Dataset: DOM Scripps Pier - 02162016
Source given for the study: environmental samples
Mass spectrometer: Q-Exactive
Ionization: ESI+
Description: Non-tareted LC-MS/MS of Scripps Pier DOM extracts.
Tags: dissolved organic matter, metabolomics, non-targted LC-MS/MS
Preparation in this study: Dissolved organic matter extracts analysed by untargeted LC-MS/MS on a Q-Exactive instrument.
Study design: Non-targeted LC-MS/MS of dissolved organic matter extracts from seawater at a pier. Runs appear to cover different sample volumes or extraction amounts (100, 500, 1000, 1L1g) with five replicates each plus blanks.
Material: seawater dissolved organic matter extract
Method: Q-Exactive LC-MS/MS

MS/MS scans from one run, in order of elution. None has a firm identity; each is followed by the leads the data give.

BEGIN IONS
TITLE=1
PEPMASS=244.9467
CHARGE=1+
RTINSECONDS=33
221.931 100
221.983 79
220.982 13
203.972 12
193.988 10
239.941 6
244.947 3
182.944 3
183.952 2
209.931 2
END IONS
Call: Likely inorganic or metal-containing ion. Estimated probability 0.80.

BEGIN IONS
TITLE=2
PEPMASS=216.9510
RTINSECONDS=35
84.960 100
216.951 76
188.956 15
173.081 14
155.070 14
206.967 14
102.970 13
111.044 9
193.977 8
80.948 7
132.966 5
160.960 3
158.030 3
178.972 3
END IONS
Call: Likely inorganic or metal-containing ion. Estimated probability 0.80.

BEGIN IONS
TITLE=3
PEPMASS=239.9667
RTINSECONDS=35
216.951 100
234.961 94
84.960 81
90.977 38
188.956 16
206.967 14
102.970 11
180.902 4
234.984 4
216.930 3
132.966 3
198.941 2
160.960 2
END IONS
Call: Likely inorganic or metal-containing ion. Estimated probability 0.80.

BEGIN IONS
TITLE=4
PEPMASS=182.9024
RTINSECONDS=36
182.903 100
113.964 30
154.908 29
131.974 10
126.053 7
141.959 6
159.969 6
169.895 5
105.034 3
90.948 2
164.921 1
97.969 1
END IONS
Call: Likely inorganic or metal-containing ion. Estimated probability 0.80.

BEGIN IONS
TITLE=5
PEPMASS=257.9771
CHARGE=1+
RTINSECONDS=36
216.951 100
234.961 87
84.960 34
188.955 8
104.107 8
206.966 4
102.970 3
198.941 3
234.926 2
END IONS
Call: Likely inorganic or metal-containing ion. Estimated probability 0.80.

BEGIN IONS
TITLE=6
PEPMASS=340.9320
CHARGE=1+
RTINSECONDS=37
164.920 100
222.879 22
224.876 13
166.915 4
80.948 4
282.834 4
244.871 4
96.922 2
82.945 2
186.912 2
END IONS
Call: Likely inorganic or metal-containing ion. Estimated probability 0.80.

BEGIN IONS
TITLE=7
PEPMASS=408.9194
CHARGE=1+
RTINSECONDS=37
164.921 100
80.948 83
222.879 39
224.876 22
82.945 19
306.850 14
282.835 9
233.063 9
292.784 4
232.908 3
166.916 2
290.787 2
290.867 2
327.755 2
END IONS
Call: Likely inorganic or metal-containing ion. Estimated probability 0.80.

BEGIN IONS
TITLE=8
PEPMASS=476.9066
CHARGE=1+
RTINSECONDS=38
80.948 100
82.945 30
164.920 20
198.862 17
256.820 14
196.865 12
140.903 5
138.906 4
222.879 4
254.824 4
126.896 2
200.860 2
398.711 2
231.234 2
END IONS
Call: Likely inorganic or metal-containing ion. Estimated probability 0.80.

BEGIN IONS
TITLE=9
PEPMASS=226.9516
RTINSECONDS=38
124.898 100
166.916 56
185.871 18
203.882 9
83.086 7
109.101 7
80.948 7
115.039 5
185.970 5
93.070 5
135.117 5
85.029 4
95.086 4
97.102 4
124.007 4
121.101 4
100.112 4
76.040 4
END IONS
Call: Likely inorganic or metal-containing ion. Estimated probability 0.80.

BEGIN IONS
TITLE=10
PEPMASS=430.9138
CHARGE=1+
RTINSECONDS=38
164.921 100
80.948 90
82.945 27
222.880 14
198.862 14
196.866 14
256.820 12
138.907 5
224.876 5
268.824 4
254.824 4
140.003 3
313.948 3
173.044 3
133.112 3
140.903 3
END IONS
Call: Likely inorganic or metal-containing ion. Estimated probability 0.80.

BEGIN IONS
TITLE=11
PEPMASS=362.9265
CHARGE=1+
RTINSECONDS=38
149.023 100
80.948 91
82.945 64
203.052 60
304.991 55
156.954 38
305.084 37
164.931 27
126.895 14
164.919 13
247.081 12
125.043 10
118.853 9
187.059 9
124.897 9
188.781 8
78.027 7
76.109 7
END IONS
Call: Likely inorganic or metal-containing ion. Estimated probability 0.80.

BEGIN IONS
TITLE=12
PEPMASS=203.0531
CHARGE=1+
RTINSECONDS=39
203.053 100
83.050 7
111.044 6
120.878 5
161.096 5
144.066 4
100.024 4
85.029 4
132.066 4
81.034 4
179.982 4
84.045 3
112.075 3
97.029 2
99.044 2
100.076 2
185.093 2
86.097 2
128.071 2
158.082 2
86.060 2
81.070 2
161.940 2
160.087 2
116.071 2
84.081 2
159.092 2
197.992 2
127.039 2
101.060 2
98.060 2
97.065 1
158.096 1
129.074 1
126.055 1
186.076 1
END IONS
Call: Fragments with one fitting formula: 101.060 C5H9O2+, 98.060 C5H8NO+, 84.045 C4H6NO+. Formula: undetermined. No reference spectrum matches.

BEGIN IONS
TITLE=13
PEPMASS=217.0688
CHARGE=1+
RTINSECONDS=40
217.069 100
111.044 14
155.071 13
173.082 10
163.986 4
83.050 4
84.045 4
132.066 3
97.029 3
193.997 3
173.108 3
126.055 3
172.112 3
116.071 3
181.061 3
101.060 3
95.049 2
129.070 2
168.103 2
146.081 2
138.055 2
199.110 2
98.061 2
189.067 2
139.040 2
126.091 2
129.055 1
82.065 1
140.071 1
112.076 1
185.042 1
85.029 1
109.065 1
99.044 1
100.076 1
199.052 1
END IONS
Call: Tentative composition C7H14NaO6+. A better scan would help confirm this.

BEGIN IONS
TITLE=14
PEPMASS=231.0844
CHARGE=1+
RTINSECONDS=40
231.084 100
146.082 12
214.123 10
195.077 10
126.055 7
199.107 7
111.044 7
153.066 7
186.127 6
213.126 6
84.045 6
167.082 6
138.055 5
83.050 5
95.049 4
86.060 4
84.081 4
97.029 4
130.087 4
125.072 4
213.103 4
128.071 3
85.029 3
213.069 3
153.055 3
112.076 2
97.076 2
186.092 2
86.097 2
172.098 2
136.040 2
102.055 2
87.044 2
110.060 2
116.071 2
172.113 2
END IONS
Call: Fragments with one fitting formula: 153.066 C7H9N2O2+, 126.055 C6H8NO2+, 84.045 C4H6NO+. Formula: undetermined. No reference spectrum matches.

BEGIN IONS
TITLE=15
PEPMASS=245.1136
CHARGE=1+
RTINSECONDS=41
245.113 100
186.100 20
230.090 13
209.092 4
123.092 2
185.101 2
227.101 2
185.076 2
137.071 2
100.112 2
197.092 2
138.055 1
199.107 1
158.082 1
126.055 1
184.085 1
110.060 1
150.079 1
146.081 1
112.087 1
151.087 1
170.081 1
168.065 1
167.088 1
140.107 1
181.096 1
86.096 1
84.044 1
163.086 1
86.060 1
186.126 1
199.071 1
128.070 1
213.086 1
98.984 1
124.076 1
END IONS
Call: Losses from the precursor: 2 H2O to 209.092. Likely Palythine, COC1=C(NCC(=O)O)CC(O)(CO)CC1=N (C10H16N2O5, [M+H]+). Class: Carboxylic acids and derivatives. Estimated probability 0.76.
Possible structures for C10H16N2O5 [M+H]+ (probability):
Palythine, COC1=C(NCC(=O)O)CC(O)(CO)CC1=N 76%
other 24%
